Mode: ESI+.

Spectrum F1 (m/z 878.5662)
Major (> 20 %): [86.0969 [C5H12N+],184.0732]
Minor (≤ 20 %): [124.9999 [C2H6O4P+],185.0768,695.5203,878.5637 [C52H81NO8P+ (precursor)]]
Call: Probably PC 44:12, C52H80NO8P, as [M+H]+. (p = 0.86). Retention 4.4 min.

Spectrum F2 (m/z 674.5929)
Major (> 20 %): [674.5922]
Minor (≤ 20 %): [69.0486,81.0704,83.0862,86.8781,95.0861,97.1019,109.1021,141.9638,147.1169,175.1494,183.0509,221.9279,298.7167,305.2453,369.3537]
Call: Tentative composition C45H78NaO2+. The selected precursor is its M+1 isotope peak. (p = 0.56). Retention 13.5 min.

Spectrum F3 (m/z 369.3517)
Major (> 20 %): [81.0707 [C6H9+],95.0862 [C7H11+],147.1172 [C11H15+],161.1328 [C12H17+],164.9206,369.3508 [C27H45+ (precursor)]]
Minor (≤ 20 %): [57.0707 [C4H9+],58.9007,59.0612,69.0706 [C5H9+],71.0864 [C5H11+],80.9482,83.0863 [C6H11+],88.1127,89.9551,90.9773,97.1018 [C7H13+],105.0698 [C8H9+],107.0861 [C8H11+],109.1017 [C8H13+],119.0856 [C9H11+],124.0871,133.1011 [C10H13+],135.1177 [C10H15+],149.1325 [C11H17+],215.1799 [C16H23+ (C11H22 lost)],257.0092]
Call: [M+H-2H2O]+ of C27H48O2; a weak lead is 5-beta-cholestan-3-beta,6-beta-diol, CC(C)CCCC(C)C1CCC2C3CC(O)C4CC(O)CCC4(C)C3CCC12C or something close to it. (p = 0.65). Retention 17.3 min.

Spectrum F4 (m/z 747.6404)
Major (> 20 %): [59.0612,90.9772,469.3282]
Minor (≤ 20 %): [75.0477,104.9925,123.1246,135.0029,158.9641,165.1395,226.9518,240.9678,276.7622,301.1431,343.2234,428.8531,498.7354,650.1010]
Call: Fragments with one fitting formula: 165.1395 C10H17N2+, 59.0612 C2H7N2+. Retention 16.6 min.

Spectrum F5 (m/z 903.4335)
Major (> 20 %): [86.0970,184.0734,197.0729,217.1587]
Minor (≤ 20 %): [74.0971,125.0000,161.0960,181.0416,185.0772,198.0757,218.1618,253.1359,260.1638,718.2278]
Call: Fragments with one fitting formula: 86.0970 C5H12N+, 74.0971 C4H12N+. Retention 6.5 min.

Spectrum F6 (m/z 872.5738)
Major (> 20 %): [86.0970 [C5H12N+],184.0732]
Minor (≤ 20 %): [124.9999 [C2H6O4P+],146.9818,185.0767,689.5099,813.5012]
Call: Probably PC 42:9;O, C50H82NO9P, as [M+H]+. (p = 0.86). Retention 6.3 min.

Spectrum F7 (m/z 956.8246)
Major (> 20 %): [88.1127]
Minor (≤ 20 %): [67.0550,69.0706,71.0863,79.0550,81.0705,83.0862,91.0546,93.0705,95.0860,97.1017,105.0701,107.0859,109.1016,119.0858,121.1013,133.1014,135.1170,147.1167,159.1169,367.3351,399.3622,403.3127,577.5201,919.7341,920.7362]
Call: Fragments with one fitting formula: 159.1169 C12H15+, 109.1016 C8H13+, 95.0860 C7H11+, 88.1127 C5H14N+, 83.0862 C6H11+, 81.0705 C6H9+, 69.0706 C5H9+, 67.0550 C5H7+. Retention 11.9 min.

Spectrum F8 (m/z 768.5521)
Major (> 20 %): [86.0970 [C5H12N+],146.9818,184.0734,709.4755,768.5505 [C43H79NO8P+ (precursor)]]
Minor (≤ 20 %): [57.0707 [C4H9+],59.0612,67.0549 [C5H7+],69.0706 [C5H9+],71.0736,71.0862 [C5H11+],81.0706 [C6H9+],83.0862 [C6H11+],85.1018 [C6H13+],93.0704 [C7H9+],95.0859 [C7H11+],97.1018 [C7H13+],109.1016 [C8H13+],124.9998 [C2H6O4P+],563.5028 [C36H67O4+],585.4849,626.5223,710.4791]
Call: Tentative composition C43H79NO8P+. Retention 7.9 min.

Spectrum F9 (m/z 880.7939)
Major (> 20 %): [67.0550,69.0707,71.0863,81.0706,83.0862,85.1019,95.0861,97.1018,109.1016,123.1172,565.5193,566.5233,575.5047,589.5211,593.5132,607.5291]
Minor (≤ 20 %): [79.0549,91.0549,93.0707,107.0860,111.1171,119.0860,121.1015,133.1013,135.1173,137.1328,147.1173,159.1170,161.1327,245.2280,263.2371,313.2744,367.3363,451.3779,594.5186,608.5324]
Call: Fragments with one fitting formula: 161.1327 C12H17+, 159.1170 C12H15+, 147.1173 C11H15+, 137.1328 C10H17+, 135.1173 C10H15+, 133.1013 C10H13+, 123.1172 C9H15+, 121.1015 C9H13+, 119.0860 C9H11+, 111.1171 C8H15+, 109.1016 C8H13+, 107.0860 C8H11+, 97.1018 C7H13+, 95.0861 C7H11+, 93.0707 C7H9+, 91.0549 C7H7+, 85.1019 C6H13+, 83.0862 C6H11+, 81.0706 C6H9+, 79.0549 C6H7+, 71.0863 C5H11+, 69.0707 C5H9+, 67.0550 C5H7+. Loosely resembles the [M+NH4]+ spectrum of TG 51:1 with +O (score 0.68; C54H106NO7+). Retention 12.6 min.

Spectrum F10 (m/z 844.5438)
Major (> 20 %): [86.0970 [C5H12N+],184.0734,661.4760,844.5452 [C46H80NNaO9P+ (precursor)]]
Minor (≤ 20 %): [60.0815 [C3H10N+],67.0549 [C5H7+],71.0737,71.0863,81.0705,85.1018,91.0546 [C7H7+],93.0705,95.0861 [C7H11+],125.0000,146.9819 [C2H5NaO4P+],185.0771,186.0784,662.4800,703.5051,785.4728 [C43H71NaO9P+ (C3H9N lost)],786.4727 [C42H70NNaO9P+ (C4H10 lost)]]
Call: Tentative composition C46H80NNaO9P+. (p = 0.64). Retention 5.5 min.

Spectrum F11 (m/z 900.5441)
Major (> 20 %): [86.0970 [C5H12N+],184.0733,900.5428]
Minor (≤ 20 %): [71.0737,124.9999,146.9822,185.0768,681.5060,682.5112,832.5198,841.4717,842.6004]
Call: Tentative composition C52H80NNaO8P+. Another ion of the same compound would help confirm this. (p = 0.83). Retention 4.5 min.

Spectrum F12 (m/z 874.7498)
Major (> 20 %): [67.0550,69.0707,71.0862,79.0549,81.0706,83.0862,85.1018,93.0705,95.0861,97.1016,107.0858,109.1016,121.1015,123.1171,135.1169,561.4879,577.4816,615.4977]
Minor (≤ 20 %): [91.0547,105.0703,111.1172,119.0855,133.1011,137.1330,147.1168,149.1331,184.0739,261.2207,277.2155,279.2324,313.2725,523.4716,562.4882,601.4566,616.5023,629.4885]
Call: Fragments with one fitting formula: 149.1331 C11H17+, 147.1168 C11H15+, 137.1330 C10H17+, 135.1169 C10H15+, 133.1011 C10H13+, 123.1171 C9H15+, 121.1015 C9H13+, 119.0855 C9H11+, 111.1172 C8H15+, 109.1016 C8H13+, 107.0858 C8H11+, 105.0703 C8H9+, 97.1016 C7H13+, 95.0861 C7H11+, 93.0705 C7H9+, 91.0547 C7H7+, 85.1018 C6H13+, 83.0862 C6H11+, 81.0706 C6H9+, 79.0549 C6H7+, 71.0862 C5H11+, 69.0707 C5H9+, 67.0550 C5H7+. Retention 11.9 min.

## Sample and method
Species: Homo sapiens
This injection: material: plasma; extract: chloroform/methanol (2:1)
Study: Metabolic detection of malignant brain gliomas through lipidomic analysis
Keywords: Malignant brain gliomas, Lipidomics
